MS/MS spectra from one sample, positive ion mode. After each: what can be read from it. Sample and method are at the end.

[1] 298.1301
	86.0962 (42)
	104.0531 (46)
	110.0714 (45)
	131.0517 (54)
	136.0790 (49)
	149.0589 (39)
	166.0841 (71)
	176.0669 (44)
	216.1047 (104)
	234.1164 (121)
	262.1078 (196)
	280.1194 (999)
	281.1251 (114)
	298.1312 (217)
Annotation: Fragments: 280.1194 C14H18NO5+, 262.1078 C14H16NO4+, 86.0962 C5H12N+. Tentative composition C14H20NO6+. (p = 0.79). tR 81 s.

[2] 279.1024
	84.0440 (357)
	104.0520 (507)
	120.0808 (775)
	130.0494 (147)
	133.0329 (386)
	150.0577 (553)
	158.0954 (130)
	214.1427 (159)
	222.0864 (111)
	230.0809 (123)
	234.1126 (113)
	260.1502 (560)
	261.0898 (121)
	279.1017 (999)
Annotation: [M+H]+ of C10H18N2O5S; best candidate, uncertain: gamma-Glutamylmethionine, CSCCC(NC(=O)CCC(N)C(=O)O)C(=O)O. Likely class: Carboxylic acids and derivatives. (p = 0.61). tR 74 s.
Structure candidates for C10H18N2O5S [M+H]+, most likely first: gamma-Glutamylmethionine, CSCCC(NC(=O)CCC(N)C(=O)O)C(=O)O (0.61); other (0.39)

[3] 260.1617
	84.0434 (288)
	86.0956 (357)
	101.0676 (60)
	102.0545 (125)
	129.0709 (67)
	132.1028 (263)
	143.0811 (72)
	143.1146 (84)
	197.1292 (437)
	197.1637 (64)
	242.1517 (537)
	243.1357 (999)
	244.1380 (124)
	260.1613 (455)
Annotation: The ion is C11H22N3O4+. This scan alone may not settle the call. tR 77 s.

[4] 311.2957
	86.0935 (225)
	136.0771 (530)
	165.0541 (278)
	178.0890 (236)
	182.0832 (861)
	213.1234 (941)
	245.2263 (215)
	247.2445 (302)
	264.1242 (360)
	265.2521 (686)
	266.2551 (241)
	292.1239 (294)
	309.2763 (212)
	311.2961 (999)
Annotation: Precursor loses C2H6O to 265.2521. tR 79 s.

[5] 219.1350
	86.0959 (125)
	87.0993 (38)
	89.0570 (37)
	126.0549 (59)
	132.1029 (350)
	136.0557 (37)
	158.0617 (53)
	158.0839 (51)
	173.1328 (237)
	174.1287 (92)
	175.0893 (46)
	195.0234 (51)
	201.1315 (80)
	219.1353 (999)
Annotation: Main product ions: 132.1029 C6H14NO2+, 126.0549 C6H8NO2+, 86.0959 C5H12N+. Tentatively Serylleucine, CC(C)CC(NC(=O)C(N)CO)C(=O)O or a related isomer (C9H18N2O4, [M+H]+). tR 76 s.

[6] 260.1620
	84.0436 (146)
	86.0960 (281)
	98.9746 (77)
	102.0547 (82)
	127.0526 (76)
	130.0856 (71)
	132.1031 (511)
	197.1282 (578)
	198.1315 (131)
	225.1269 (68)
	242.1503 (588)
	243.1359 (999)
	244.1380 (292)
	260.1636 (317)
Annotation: The ion is C11H22N3O4+. This scan alone may not settle the call. tR 75 s.

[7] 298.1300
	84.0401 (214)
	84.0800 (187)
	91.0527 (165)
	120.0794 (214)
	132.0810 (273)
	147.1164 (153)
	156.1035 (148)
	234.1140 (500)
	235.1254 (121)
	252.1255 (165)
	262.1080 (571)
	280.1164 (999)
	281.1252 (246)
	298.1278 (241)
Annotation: Tentative composition C14H20NO6+. (p = 0.81). tR 80 s.

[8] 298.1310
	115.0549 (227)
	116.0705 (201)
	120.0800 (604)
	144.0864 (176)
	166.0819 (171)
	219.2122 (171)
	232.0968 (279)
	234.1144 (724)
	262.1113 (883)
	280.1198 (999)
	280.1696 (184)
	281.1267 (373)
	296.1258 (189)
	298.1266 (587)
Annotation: Tentative composition C14H20NO6+. tR 79 s.

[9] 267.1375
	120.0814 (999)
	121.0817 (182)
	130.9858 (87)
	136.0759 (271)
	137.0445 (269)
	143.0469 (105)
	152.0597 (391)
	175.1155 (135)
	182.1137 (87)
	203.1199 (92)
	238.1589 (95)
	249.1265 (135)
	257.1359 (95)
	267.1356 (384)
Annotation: Precursor loses H2O to 249.1265. Fragments with one fitting formula: 120.0814 C8H10N+. Commonly read as 120.0814 (phenylalanine immonium), though other structures fit. tR 73 s.

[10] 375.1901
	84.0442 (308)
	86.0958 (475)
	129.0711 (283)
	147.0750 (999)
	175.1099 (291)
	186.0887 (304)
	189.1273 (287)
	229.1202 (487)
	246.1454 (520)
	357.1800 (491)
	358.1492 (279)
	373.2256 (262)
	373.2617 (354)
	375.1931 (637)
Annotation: Precursor loses C5H7NO3 to 246.1454. Fragments with one fitting formula: 86.0958 C5H12N+, 84.0442 C4H6NO+. Commonly read as 86.0958 (leucine or isoleucine immonium), 84.0442 (glutamate or glutamine fragment), though other structures fit. tR 82 s.

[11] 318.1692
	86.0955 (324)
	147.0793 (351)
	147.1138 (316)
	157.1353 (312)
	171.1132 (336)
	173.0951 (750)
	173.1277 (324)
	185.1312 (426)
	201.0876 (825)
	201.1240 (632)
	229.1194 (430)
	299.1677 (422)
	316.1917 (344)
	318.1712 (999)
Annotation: No confident match or formula. tR 83 s.

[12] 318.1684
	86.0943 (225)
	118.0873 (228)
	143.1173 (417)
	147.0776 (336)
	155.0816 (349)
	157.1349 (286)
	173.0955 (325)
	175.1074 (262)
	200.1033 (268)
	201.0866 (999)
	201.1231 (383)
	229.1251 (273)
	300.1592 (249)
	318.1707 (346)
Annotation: Likely formula C13H23N3O6 ([M+H]+, ion C13H24N3O6+). This scan alone may not settle the call. (p = 0.92). tR 81 s.

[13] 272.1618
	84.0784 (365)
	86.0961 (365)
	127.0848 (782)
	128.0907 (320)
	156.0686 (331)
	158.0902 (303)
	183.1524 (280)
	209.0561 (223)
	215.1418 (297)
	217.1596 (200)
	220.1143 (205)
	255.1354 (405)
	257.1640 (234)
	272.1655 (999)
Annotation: Precursor loses NH3 to 255.1354. Fragments with one fitting formula: 86.0961 C5H12N+. Commonly read as 86.0961 (leucine or isoleucine immonium), though other structures fit. tR 83 s.

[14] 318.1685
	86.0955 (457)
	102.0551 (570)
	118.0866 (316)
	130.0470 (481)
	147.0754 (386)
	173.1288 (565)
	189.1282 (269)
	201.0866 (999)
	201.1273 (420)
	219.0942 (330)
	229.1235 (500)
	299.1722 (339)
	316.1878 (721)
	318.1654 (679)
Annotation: The ion is C13H24N3O6+. This scan alone may not settle the call. tR 78 s.

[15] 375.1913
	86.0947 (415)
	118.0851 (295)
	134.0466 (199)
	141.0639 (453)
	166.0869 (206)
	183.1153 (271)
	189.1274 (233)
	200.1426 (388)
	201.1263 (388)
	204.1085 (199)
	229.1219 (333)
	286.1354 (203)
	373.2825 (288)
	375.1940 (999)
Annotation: Not annotated. tR 76 s.

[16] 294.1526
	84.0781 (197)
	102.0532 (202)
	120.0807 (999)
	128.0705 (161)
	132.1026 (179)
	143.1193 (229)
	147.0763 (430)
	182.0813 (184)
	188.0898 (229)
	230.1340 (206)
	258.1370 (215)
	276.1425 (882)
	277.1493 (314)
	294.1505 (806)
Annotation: Fragments with one fitting formula: 147.0763 C5H11N2O3+, 132.1026 C6H14NO2+, 120.0807 C8H10N+. Commonly read as 120.0807 (phenylalanine immonium), though other structures fit. tR 76 s.

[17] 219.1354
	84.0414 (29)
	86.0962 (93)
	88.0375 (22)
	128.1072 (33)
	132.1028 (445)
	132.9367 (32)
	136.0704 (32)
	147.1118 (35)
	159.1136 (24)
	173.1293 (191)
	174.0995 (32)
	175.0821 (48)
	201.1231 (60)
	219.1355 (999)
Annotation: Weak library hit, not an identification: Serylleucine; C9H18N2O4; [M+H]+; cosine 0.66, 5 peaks. Formula candidates: C9H19N2O4+, score 0.87. The first would be C9H18N2O4 as [M+H]+. Precursor loses H2O to 201.1231, CH2O2 to 173.1293. Fragments with one fitting formula: 132.1028 C6H14NO2+, 128.1072 C7H14NO+, 86.0962 C5H12N+. Commonly read as 86.0962 (leucine or isoleucine immonium), though other structures fit. tR 75 s.

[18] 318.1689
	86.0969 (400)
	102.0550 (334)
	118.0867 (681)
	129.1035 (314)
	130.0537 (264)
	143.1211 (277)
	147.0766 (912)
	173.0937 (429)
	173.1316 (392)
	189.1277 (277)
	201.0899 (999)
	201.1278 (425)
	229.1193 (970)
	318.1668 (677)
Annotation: Tentative composition C13H24N3O6+. This scan alone may not settle the call. tR 78 s.

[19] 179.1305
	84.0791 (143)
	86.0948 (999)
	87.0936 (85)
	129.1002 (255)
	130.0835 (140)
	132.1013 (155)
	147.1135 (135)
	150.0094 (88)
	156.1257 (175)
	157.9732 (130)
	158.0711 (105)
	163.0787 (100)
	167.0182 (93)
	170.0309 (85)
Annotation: Not annotated. tR 82 s.

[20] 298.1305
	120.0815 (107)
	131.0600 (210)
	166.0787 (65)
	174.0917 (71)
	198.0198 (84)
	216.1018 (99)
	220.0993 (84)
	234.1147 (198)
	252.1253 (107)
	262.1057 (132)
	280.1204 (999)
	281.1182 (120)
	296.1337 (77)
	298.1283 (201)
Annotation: The ion is C14H20NO6+. This scan alone may not settle the call. tR 80 s.

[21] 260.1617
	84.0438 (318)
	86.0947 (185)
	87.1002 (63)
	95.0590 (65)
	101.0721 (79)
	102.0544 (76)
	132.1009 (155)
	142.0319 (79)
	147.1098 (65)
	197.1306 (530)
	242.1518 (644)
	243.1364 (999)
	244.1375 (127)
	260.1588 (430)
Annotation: The ion is C11H22N3O4+. This scan alone may not settle the call. tR 76 s.

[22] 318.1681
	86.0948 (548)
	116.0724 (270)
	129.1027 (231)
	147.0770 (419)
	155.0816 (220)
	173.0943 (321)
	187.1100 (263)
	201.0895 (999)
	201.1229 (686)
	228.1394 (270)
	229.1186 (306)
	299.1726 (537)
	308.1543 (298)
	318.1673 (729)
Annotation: Likely formula C13H23N3O6 ([M+H]+, ion C13H24N3O6+). This scan alone may not settle the call. (p = 0.86). tR 81 s.

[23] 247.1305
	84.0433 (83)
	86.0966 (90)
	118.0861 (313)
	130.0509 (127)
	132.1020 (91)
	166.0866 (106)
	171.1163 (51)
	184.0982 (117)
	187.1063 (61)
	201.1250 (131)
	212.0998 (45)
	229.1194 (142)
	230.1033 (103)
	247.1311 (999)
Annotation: Precursor loses NH3 to 230.1033, H2O to 229.1194, CH2O2 to 201.1250, C5H7NO3 to 118.0861. Fragments with one fitting formula: 132.1020 C6H14NO2+, 118.0861 C5H12NO2+, 86.0966 C5H12N+. Commonly read as 86.0966 (leucine or isoleucine immonium), though other structures fit. tR 79 s.

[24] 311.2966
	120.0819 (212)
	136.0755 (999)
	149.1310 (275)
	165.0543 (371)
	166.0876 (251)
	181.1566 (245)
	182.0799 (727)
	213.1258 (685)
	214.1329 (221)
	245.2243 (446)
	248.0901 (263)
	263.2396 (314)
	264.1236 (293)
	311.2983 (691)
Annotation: Unassigned. tR 77 s.

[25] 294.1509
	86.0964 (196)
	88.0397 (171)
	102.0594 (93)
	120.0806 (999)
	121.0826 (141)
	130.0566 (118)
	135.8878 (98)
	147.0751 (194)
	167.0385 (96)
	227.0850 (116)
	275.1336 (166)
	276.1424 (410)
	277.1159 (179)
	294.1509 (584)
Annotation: Fragments with one fitting formula: 120.0806 C8H10N+, 88.0397 C3H6NO2+, 86.0964 C5H12N+. Commonly read as 120.0806 (phenylalanine immonium), 86.0964 (leucine or isoleucine immonium), though other structures fit. tR 82 s.

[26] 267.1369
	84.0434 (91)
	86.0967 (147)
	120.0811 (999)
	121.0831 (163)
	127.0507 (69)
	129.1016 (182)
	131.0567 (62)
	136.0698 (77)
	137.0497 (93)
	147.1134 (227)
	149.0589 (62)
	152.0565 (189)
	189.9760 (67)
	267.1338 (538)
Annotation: Fragments with one fitting formula: 120.0811 C8H10N+, 86.0967 C5H12N+. Commonly read as 120.0811 (phenylalanine immonium), though other structures fit. tR 75 s.

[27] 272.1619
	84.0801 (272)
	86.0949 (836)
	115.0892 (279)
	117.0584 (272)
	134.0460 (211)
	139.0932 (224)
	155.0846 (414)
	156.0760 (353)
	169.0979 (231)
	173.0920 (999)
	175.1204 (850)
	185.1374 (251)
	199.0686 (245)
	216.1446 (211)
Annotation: Fragments with one fitting formula: 173.0920 C7H13N2O3+, 84.0801 C5H10N+. Commonly read as 84.0801 (lysine or pipecolate immonium), though other structures fit. tR 82 s.

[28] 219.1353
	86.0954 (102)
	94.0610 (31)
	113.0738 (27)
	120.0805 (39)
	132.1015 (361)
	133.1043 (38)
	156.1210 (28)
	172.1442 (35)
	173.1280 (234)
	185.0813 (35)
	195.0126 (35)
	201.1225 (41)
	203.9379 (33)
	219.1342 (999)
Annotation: Tentatively Serylleucine, CC(C)CC(NC(=O)C(N)CO)C(=O)O or a related isomer (C9H18N2O4, [M+H]+). Likely class: Carboxylic acids and derivatives. This scan alone may not settle the call. (p = 0.52). tR 74 s.
Structure candidates for C9H18N2O4 [M+H]+, most likely first: Serylleucine, CC(C)CC(NC(=O)C(N)CO)C(=O)O (0.40); CC(C)CC(NC(=O)C(O)CN)C(=O)O (0.04); other (0.56)

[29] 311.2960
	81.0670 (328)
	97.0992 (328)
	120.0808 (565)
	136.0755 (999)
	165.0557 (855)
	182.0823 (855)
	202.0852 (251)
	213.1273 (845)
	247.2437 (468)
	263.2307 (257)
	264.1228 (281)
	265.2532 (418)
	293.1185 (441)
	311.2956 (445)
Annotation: Precursor loses C2H6O to 265.2532. tR 76 s.

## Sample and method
Organism or sample type: Mus musculus
MS platform: maXis
Sample metadata: health: obese no IgA; strain: C57Bl/6; material: feces; extract: ethanol-water (9:1); antibiotics: none; genotype: Iga knockout; method: reverse phase C18, ESI positive, maXis Impact HD; time: 11 months; treatment: high-fat diet
Data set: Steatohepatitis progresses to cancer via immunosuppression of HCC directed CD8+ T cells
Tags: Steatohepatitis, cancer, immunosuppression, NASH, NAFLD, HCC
